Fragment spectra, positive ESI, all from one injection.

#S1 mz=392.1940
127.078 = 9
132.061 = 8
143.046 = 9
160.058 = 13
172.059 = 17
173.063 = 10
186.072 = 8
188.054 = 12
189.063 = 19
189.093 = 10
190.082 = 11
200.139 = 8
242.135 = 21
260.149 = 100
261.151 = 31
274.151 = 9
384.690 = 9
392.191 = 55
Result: Mass differences fit C5H8O4 to 260.149. Likely formula C18H25N5O5 ([M+H]+, ion C18H26N5O5+). Likely class: Purine nucleosides. A better scan would help confirm this. (p = 0.85). RT = 173 s.
Candidates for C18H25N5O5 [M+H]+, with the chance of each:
CCCCCC(O)c1cnc2c3ncn(C4OC(CO)C(O)C4O)c3ncn12 (in silico) 16%
CCCCCC(O)C#Cc1nc(N)c2ncn(C3OC(CO)C(O)C3O)c2n1 9%
not listed 75%

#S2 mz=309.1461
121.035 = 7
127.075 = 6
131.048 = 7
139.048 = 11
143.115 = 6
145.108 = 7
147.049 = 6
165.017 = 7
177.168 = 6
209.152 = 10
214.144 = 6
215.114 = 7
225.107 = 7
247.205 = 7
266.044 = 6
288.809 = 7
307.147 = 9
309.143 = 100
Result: Best ion formula, uncertain: C15H21N2O5+. A better scan would help confirm this. RT = 177 s

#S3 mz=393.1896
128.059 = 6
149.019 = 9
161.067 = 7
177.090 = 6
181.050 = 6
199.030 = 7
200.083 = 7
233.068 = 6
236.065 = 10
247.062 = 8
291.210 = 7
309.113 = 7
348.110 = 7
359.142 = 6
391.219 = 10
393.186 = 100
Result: Best ion formula, uncertain: C19H30NaO7+. Another ion of the same compound would help confirm this. RT = 180 s

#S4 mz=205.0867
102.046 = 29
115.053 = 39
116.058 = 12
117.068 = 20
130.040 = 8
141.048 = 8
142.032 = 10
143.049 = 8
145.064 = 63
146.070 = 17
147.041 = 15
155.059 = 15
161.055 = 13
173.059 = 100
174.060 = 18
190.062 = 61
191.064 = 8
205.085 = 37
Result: Mass differences fit CH4O to 173.059, C2H4O2 to 145.064. Likely formula C12H12O3 ([M+H]+, ion C12H13O3+). (p = 0.74). RT = 182 s

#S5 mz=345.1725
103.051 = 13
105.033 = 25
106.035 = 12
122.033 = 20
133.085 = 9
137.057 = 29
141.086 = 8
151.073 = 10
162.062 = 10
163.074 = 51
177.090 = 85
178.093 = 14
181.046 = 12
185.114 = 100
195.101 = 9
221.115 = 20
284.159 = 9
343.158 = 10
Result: Likely formula C20H24O5 ([M+H]+, ion C20H25O5+). A better scan would help confirm this. (p = 0.72). RT = 183 s.
Candidates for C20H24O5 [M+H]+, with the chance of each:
1-[1-(phenoxymethoxy)propan-2-yloxy]propan-2-yl benzoate, CC(COCOc1ccccc1)OCC(C)OC(=O)c1ccccc1 16%
not listed 84%

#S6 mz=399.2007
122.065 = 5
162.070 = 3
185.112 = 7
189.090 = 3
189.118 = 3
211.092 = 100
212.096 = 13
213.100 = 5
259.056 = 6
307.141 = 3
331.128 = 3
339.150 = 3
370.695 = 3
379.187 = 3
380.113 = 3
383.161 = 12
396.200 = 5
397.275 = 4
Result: Best ion formula, uncertain: C18H32NaO8+. Another ion of the same compound would help confirm this. (p = 0.84). RT = 184 s

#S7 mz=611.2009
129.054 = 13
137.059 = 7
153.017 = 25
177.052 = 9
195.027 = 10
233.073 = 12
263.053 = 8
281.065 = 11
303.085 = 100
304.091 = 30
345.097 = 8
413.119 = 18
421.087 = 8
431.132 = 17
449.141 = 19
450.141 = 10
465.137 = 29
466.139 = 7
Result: Mass differences fit C6H10O4 to 465.137, C6H12O6 to 431.132. [M+H]+ of C28H34O15; a weak lead is Hesperidin, COc1ccc(C2CC(=O)c3c(O)cc(OC4OC(COC5OC(C)C(O)C(O)C5O)C(O)C(O)C4O)cc3O2)cc1O or something close to it. (p = 0.65). RT = 185 s.
Candidates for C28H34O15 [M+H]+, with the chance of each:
Hesperidin, COc1ccc(C2CC(=O)c3c(O)cc(OC4OC(COC5OC(C)C(O)C(O)C5O)C(O)C(O)C4O)cc3O2)cc1O 65%
Clematin, COc1cc(C2CC(=O)c3c(O)cc(OC4OC(COC5OC(C)C(O)C(O)C5O)C(O)C(O)C4O)cc3O2)ccc1O 4%
Neohesperidin, COc1ccc(C2CC(=O)c3c(O)cc(OC4OC(CO)C(O)C(O)C4OC4OC(C)C(O)C(O)C4O)cc3O2)cc1O 4%
COc1ccc(C=CC(=O)c2c(O)cc(OC3OC(CO)C(O)C(O)C3OC3OC(C)C(O)C(O)C3O)cc2O)cc1O 3%
not listed 24%

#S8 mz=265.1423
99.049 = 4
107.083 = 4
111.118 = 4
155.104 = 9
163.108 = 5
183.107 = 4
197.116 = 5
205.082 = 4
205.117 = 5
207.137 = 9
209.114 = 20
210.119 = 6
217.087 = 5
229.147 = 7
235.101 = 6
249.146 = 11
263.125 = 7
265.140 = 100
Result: Best ion formula, uncertain: C15H21O4+. A better scan would help confirm this. RT = 188 s

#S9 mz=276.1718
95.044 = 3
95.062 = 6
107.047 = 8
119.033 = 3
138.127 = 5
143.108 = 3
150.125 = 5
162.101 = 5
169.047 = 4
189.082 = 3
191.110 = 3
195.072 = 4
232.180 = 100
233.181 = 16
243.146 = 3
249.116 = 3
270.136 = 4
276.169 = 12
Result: Mass differences fit CO2 to 232.180. Best ion formula, uncertain: C15H22N3O2+. A better scan would help confirm this. (p = 0.89). RT = 190 s.
Candidates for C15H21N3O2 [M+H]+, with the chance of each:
CCCCCc1cccn1C(Cc1cnc[nH]1)C(=O)O (in silico) 10%
not listed 90%

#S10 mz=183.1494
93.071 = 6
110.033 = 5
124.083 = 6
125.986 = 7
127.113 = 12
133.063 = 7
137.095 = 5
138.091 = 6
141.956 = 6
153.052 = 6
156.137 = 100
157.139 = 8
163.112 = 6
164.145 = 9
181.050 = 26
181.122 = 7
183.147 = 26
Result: Mass differences fit HCN to 156.137. Likely formula C10H18N2O ([M+H]+, ion C10H19N2O+). A better scan would help confirm this. (p = 0.82). RT = 193 s

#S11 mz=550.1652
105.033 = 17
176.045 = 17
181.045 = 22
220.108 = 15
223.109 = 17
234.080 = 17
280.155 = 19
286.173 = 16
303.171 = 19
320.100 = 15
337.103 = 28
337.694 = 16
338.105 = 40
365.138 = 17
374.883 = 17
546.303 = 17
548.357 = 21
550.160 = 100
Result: [M+Na]+ of C27H29NO10; best candidate, uncertain: Pirozadil, COc1cc(C(=O)OCc2cccc(COC(=O)c3cc(OC)c(OC)c(OC)c3)n2)cc(OC)c1OC. (p = 0.56). RT = 195 s.
Candidates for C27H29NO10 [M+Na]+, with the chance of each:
Pirozadil, COc1cc(C(=O)OCc2cccc(COC(=O)c3cc(OC)c(OC)c(OC)c3)n2)cc(OC)c1OC 56%
not listed 44%

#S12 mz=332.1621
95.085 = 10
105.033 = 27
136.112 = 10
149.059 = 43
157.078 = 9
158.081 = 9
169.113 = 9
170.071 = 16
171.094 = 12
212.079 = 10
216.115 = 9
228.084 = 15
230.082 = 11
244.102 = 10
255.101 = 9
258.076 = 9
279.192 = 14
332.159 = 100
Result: Best ion formula, uncertain: C16H27ClNO4+. The call may need more than this one scan. (p = 0.60). RT = 195 s

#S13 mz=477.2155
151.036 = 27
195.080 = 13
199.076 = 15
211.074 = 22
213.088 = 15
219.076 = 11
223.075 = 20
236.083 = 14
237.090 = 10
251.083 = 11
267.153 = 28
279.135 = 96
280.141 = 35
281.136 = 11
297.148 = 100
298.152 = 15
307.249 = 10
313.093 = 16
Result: Mass differences fit C6H12O6 to 297.148. Best ion formula, uncertain: C25H33O9+. A better scan would help confirm this. (p = 0.81). RT = 196 s

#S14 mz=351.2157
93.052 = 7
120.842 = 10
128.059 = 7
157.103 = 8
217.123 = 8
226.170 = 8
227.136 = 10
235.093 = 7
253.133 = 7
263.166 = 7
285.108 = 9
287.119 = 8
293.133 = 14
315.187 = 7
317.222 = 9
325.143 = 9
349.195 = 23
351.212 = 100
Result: Best ion formula, uncertain: C20H31O5+. A better scan would help confirm this. RT = 205 s

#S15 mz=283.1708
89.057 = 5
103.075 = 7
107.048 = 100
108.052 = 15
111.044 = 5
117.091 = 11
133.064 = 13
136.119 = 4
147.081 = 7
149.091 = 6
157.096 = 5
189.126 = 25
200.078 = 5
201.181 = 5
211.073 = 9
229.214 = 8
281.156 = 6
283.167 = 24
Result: Best ion formula, uncertain: C19H23O2+. A better scan would help confirm this. (p = 0.77). RT = 215 s

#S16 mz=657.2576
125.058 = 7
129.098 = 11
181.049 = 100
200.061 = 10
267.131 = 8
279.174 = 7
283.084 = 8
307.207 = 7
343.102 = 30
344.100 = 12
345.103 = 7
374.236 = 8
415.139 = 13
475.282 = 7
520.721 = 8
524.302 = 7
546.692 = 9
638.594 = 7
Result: Best ion formula, uncertain: C34H41O13+. A better scan would help confirm this. (p = 0.66). RT = 221 s

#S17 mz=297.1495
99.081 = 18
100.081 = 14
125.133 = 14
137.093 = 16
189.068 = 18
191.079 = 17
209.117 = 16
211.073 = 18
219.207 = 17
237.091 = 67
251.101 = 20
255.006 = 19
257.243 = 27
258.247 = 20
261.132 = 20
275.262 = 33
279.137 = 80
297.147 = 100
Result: Mass differences fit H2O to 279.137. Best ion formula, uncertain: C19H21O3+. RT = 228 s

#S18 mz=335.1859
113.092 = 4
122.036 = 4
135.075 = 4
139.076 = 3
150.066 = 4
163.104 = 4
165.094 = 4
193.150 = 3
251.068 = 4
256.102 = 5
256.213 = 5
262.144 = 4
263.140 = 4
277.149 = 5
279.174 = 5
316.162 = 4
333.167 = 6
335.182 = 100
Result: Best ion formula, uncertain: C17H28NaO5+. Another ion of the same compound would help confirm this. RT = 229 s

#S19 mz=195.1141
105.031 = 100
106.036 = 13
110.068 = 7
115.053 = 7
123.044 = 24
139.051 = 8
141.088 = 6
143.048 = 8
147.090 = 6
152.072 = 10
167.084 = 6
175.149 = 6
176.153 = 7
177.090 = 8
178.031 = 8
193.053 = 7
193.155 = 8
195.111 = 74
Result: Best ion formula, uncertain: C10H15N2O2+. A better scan would help confirm this. (p = 0.60). RT = 231 s

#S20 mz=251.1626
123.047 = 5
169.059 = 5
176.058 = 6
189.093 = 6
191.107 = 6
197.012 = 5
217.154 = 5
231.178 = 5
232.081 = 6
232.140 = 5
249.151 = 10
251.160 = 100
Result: Best ion formula, uncertain: C15H23O3+. A better scan would help confirm this. RT = 232 s

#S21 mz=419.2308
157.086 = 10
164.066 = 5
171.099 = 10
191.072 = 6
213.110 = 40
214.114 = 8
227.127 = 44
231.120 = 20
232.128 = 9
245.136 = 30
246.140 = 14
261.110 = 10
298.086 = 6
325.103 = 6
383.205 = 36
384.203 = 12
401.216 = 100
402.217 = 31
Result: Mass differences fit H2O to 401.216, 2 H2O to 383.205. Best ion formula, uncertain: C20H35O9+. RT = 245 s

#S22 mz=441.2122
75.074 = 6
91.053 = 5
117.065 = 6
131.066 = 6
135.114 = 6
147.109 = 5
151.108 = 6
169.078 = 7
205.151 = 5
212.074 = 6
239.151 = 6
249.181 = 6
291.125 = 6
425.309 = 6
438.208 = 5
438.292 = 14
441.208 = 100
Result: Best ion formula, uncertain: C20H34NaO9+. Another ion of the same compound would help confirm this. RT = 245 s

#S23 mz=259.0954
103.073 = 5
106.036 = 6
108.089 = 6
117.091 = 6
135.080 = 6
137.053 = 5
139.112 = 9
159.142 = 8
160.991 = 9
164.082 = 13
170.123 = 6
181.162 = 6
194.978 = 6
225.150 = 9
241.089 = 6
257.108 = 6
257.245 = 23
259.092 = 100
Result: Best ion formula, uncertain: C13H16NaO4+. Another ion of the same compound would help confirm this. RT = 253 s

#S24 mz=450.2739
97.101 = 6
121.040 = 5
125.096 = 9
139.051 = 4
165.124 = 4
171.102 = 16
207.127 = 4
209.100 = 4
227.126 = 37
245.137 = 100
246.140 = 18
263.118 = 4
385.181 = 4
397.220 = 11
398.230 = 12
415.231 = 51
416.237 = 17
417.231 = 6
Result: Best ion formula, uncertain: C21H40NO9+. RT = 255 s

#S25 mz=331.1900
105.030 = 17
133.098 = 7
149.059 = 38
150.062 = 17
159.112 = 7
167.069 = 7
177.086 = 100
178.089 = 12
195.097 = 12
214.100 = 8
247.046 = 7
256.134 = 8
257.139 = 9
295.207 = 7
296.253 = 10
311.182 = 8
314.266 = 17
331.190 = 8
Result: Best ion formula, uncertain: C18H28NaO4+. A better scan would help confirm this. (p = 0.84). RT = 256 s

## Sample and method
Organism or sample type: Homo sapiens
Acquired on: maXis
Material: skin swab
Project: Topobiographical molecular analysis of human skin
